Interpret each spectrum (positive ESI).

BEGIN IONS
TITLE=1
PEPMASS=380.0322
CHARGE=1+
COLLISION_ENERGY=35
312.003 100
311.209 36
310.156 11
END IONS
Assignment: Reads as inorganic or metal-containing ion. This scan alone may not settle the call. Eluted at 960 s.

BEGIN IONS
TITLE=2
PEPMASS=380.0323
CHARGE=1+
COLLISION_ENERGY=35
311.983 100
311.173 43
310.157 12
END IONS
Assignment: Reads as inorganic or metal-containing ion. This scan alone may not settle the call. Eluted at 954 s.

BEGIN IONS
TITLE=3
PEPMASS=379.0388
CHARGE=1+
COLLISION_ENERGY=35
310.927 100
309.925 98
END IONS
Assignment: Reads as inorganic or metal-containing ion. This scan alone may not settle the call. Eluted at 964 s.

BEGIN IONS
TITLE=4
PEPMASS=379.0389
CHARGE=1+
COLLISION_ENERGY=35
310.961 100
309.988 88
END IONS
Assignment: Reads as inorganic or metal-containing ion. This scan alone may not settle the call. Eluted at 966 s.

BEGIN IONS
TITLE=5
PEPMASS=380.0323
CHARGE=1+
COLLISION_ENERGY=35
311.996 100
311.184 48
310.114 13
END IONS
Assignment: Reads as inorganic or metal-containing ion. This scan alone may not settle the call. Eluted at 949 s.

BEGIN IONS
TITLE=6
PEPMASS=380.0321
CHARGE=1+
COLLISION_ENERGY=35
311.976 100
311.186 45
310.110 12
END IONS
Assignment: Reads as inorganic or metal-containing ion. This scan alone may not settle the call. Eluted at 966 s.

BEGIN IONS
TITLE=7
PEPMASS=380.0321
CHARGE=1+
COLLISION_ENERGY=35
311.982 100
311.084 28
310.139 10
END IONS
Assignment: Reads as inorganic or metal-containing ion. This scan alone may not settle the call. Eluted at 956 s.

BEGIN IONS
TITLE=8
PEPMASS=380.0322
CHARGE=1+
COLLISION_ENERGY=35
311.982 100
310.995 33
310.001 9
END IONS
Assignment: Reads as inorganic or metal-containing ion. This scan alone may not settle the call. Eluted at 975 s.

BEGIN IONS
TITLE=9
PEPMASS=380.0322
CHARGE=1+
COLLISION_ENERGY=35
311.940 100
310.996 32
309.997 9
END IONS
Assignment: Reads as inorganic or metal-containing ion. This scan alone may not settle the call. Eluted at 953 s.

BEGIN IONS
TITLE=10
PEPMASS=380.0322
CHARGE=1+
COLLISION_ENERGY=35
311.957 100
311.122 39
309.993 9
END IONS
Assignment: Reads as inorganic or metal-containing ion. This scan alone may not settle the call. Eluted at 981 s.

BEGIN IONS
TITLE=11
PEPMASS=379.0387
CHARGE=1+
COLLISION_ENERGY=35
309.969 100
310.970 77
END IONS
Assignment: Reads as inorganic or metal-containing ion. This scan alone may not settle the call. Eluted at 978 s.

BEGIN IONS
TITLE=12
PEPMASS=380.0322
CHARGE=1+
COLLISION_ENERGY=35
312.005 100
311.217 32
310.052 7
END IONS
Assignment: Reads as inorganic or metal-containing ion. This scan alone may not settle the call. Eluted at 967 s.

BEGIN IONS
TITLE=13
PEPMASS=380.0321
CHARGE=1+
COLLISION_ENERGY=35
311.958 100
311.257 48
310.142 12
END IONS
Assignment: Reads as inorganic or metal-containing ion. This scan alone may not settle the call. Eluted at 990 s.

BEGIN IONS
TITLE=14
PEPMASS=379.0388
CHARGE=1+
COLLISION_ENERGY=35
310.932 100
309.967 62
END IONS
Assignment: Reads as inorganic or metal-containing ion. This scan alone may not settle the call. Eluted at 972 s.

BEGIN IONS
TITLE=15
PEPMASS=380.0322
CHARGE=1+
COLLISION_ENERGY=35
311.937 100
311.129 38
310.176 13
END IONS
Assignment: Reads as inorganic or metal-containing ion. This scan alone may not settle the call. Eluted at 951 s.

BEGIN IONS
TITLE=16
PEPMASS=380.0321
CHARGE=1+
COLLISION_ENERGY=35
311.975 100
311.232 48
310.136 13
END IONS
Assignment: Reads as inorganic or metal-containing ion. This scan alone may not settle the call. Eluted at 964 s.

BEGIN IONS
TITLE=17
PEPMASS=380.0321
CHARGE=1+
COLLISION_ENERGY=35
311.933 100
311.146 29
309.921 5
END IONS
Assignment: Reads as inorganic or metal-containing ion. This scan alone may not settle the call. Eluted at 986 s.

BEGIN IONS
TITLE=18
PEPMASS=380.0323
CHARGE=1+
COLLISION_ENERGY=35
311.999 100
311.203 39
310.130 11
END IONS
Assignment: Reads as inorganic or metal-containing ion. This scan alone may not settle the call. Eluted at 982 s.

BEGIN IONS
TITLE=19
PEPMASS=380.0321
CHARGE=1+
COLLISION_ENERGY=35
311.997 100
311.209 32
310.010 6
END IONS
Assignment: Reads as inorganic or metal-containing ion. This scan alone may not settle the call. Eluted at 984 s.

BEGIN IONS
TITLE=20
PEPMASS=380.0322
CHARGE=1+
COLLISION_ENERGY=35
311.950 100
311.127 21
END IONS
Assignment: Reads as inorganic or metal-containing ion. This scan alone may not settle the call. Eluted at 969 s.

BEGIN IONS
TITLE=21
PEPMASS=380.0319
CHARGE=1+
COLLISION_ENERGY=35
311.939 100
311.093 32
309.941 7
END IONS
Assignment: Reads as inorganic or metal-containing ion. Eluted at 958 s.

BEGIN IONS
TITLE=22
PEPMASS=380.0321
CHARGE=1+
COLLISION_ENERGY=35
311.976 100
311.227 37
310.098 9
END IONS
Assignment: Reads as inorganic or metal-containing ion. This scan alone may not settle the call. Eluted at 962 s.

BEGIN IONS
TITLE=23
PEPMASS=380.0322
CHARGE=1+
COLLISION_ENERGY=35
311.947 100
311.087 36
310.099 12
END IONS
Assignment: Reads as inorganic or metal-containing ion. This scan alone may not settle the call. Eluted at 973 s.

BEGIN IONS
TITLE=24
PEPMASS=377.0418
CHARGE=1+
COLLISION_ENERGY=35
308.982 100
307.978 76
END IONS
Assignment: Reads as inorganic or metal-containing ion. This scan alone may not settle the call. Eluted at 962 s.

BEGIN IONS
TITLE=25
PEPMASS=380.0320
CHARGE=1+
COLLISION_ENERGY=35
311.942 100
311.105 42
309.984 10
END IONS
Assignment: Reads as inorganic or metal-containing ion. This scan alone may not settle the call. Eluted at 971 s.

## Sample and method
Source given for the study: Spinacia oleracea
Acquired on: LTQ-FT (Thermo Fisher Scientific)
This injection: cultivar: Nihon; treatment: no film; tissue: leaf; organism: Spinacia oleracea
